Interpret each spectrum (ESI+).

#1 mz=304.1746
productMz=304.177 height=17 label=C14H26NO6+ precursor, productMz=287.150 height=14 label=C14H23O6+ (NH3 lost), productMz=113.060 height=100 label=C6H9O2+ (C8H17NO4 lost), productMz=69.035 height=4
What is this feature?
Tentatively C=C(C)C(=O)OCCOCCOCCOC(=O)C(=C)C or a related isomer (C14H22O6, [M+NH4]+). Class: Carboxylic acids and derivatives. Retention 4.5 min.
Possible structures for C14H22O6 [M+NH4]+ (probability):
  C=C(C)C(=O)OCCOCCOCCOC(=O)C(=C)C, p=0.47
  none of these, p=0.53

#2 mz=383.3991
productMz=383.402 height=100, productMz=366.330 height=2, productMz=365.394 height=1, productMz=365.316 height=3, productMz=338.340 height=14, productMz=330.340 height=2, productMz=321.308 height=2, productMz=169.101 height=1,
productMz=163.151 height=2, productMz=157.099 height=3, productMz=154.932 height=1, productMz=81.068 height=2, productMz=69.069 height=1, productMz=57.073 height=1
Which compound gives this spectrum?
Best ion formula, uncertain: C24H51N2O+. Retention 4.6 min.

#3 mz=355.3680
productMz=338.341 height=100 label=C22H44NO+ (NH3 lost), productMz=321.315 height=41, productMz=303.305 height=24, productMz=163.148 height=4 label=C12H19+ (C10H28N2O lost), productMz=149.133 height=7 label=C11H17+, productMz=135.117 height=8 label=C10H15+, productMz=121.102 height=6 label=C9H13+, productMz=97.102 height=7 label=C7H13+,
productMz=95.087 height=5, productMz=83.087 height=8, productMz=81.072 height=4, productMz=69.072 height=7, productMz=57.073 height=5, productMz=55.057 height=4
Which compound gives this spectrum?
Best ion formula, uncertain: C22H47N2O+. Retention 4.6 min.

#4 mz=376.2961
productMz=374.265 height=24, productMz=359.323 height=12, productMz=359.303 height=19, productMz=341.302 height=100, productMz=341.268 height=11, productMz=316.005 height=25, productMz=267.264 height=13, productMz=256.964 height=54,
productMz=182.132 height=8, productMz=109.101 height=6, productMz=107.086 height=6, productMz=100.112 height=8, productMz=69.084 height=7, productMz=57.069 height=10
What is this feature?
Fragments with one fitting formula: 109.101 C8H13+, 107.086 C8H11+, 100.112 C6H14N+, 57.069 C4H9+. No formula scored well. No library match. Retention 4.6 min.

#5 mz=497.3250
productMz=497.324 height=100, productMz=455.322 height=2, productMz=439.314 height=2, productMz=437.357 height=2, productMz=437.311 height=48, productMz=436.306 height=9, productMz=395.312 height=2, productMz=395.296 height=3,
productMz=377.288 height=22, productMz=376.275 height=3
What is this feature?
Best ion formula, uncertain: C29H46NaO5+. Another ion of the same compound would help confirm this. Retention 4.6 min.

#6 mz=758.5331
productMz=758.535 height=100 label=C41H77NO9P+ precursor, productMz=741.548 height=1, productMz=740.519 height=26 label=C41H75NO8P+ (H2O lost), productMz=617.534 height=1, productMz=617.497 height=6, productMz=599.501 height=15 label=C39H67O4+ (C2H10NO5P lost), productMz=599.456 height=2, productMz=592.301 height=1,
productMz=421.355 height=1 label=C23H49O6+, productMz=421.235 height=1 label=C20H38O7P+, productMz=338.337 height=2, productMz=184.074 height=17 label=C5H15NO4P+
Which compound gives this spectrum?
A weak lead: PE 36:3;O, C41H76NO9P, [M+H]+. Retention 4.6 min.

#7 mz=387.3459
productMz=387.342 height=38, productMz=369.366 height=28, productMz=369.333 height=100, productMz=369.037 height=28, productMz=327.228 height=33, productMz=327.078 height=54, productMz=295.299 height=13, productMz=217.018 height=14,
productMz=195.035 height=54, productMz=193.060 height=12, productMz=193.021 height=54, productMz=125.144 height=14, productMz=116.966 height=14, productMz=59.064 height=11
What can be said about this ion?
Best ion formula, uncertain: C23H47O4+. Retention 4.7 min.

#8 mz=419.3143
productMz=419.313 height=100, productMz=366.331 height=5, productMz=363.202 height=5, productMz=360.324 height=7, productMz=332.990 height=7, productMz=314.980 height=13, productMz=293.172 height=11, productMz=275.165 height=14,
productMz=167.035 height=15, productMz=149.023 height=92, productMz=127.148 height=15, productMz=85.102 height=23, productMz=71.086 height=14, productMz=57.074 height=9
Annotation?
Fragments with one fitting formula: 127.148 C9H19+, 85.102 C6H13+, 71.086 C5H11+. Formula candidates: C26H43O4+ (score 0.50, explains 48%). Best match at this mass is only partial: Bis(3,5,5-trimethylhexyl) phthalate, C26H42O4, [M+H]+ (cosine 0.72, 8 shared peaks). Retention 4.7 min.

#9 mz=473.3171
productMz=473.318 height=88 label=C29H46O3P+ precursor, productMz=417.255 height=59 label=C25H38O3P+ (C4H8 lost), productMz=361.193 height=100 label=C21H30O3P+ (C8H16 lost), productMz=305.129 height=38 label=C17H22O3P+ (C12H24 lost), productMz=249.068 height=19 label=C13H14O3P+
What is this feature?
Best ion formula, uncertain: C29H46O3P+. Class: Benzene and substituted derivatives. Retention 4.7 min.
Possible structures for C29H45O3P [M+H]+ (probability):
  CC(C)(C)c1ccc(OP(C)(=O)Oc2ccc(C(C)(C)C)cc2C(C)(C)C)c(C(C)(C)C)c1, p=0.30
  bis(2,4-ditert-butylphenyl) methyl phosphite, COP(Oc1ccc(C(C)(C)C)cc1C(C)(C)C)Oc1ccc(C(C)(C)C)cc1C(C)(C)C, p=0.11
  Cc1cc(C(C)(C)C)c(OP(O)Oc2ccc(C(C)(C)C)cc2C(C)(C)C)c(C(C)(C)C)c1, p=0.04
  Cc1cc(C(C)(C)C)cc(C(C)(C)C)c1OP(O)Oc1ccc(C(C)(C)C)cc1C(C)(C)C, p=0.03
  none of these, p=0.52

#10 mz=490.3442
productMz=490.344 height=8 label=C29H49NO3P+ precursor, productMz=473.318 height=100 label=C29H46O3P+ (NH3 lost), productMz=417.256 height=45 label=C25H38O3P+ (C4H11N lost), productMz=361.193 height=65 label=C21H30O3P+ (C8H19N lost), productMz=305.130 height=18 label=C17H22O3P+ (C12H27N lost), productMz=249.067 height=7 label=C13H14O3P+
What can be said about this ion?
Best ion formula, uncertain: C29H49NO3P+. Class: Benzene and substituted derivatives. Retention 4.7 min.
Possible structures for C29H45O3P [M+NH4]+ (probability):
  bis(2,4-ditert-butylphenyl) methyl phosphite, COP(Oc1ccc(C(C)(C)C)cc1C(C)(C)C)Oc1ccc(C(C)(C)C)cc1C(C)(C)C, p=0.30
  CC(C)(C)c1ccc(OP(C)(=O)Oc2ccc(C(C)(C)C)cc2C(C)(C)C)c(C(C)(C)C)c1, p=0.11
  none of these, p=0.59

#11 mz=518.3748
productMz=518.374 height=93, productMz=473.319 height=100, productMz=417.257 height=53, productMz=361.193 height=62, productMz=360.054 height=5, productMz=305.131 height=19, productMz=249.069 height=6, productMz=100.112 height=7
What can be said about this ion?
Neutral losses: C2H7N to 473.319. Fragments with one fitting formula: 100.112 C6H14N+. No formula scored well. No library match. Retention 4.7 min.

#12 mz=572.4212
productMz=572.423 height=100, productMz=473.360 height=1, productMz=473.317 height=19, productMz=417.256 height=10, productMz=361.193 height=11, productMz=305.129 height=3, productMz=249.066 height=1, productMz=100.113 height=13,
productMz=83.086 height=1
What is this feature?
Fragments with one fitting formula: 100.113 C6H14N+, 83.086 C6H11+. No formula scored well. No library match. Retention 4.7 min.

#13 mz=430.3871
productMz=430.387 height=36 label=C25H52NO4+ precursor, productMz=413.362 height=73 label=C25H49O4+ (NH3 lost), productMz=395.351 height=100 label=C25H47O3+ (H2O + NH3 lost), productMz=339.329 height=4, productMz=321.316 height=75 label=C22H41O+ (C3H11NO3 lost), productMz=303.304 height=18 label=C22H39+ (C3H13NO4 lost)
Annotation?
C25H52NO4+; most likely C25H48O4 as [M+NH4]+. No structure assigned. Class: Glycerolipids. Retention 4.8 min.

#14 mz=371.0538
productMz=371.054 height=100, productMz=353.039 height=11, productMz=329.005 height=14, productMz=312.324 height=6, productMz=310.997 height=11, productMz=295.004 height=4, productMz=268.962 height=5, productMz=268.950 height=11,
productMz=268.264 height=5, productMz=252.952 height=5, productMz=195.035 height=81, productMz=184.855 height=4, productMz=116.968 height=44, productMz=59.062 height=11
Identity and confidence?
Reads as metal adduct ion. Retention 4.8 min.

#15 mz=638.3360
productMz=638.334 height=16 label=C33H54NO7P2+ precursor, productMz=621.308 height=100 label=C33H51O7P2+ (NH3 lost), productMz=565.245 height=20, productMz=509.184 height=28 label=C25H35O7P2+ (C8H19N lost), productMz=453.122 height=8 label=C21H27O7P2+ (C12H27N lost), productMz=335.176 height=5, productMz=223.052 height=4 label=C11H12O3P+
Which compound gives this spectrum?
Best ion formula, uncertain: C33H54NO7P2+. Retention 4.8 min.
Possible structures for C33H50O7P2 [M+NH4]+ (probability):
  CC(C)(C)c1ccc(OP2OCC3(CO2)COP(=O)(Oc2ccc(C(C)(C)C)cc2C(C)(C)C)OC3)c(C(C)(C)C)c1, p=0.39
  none of these, p=0.61

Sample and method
Source: Homo sapiens
Method: positive mode QTOF
Strain: HepG2
Material: cultured liver cells
Project: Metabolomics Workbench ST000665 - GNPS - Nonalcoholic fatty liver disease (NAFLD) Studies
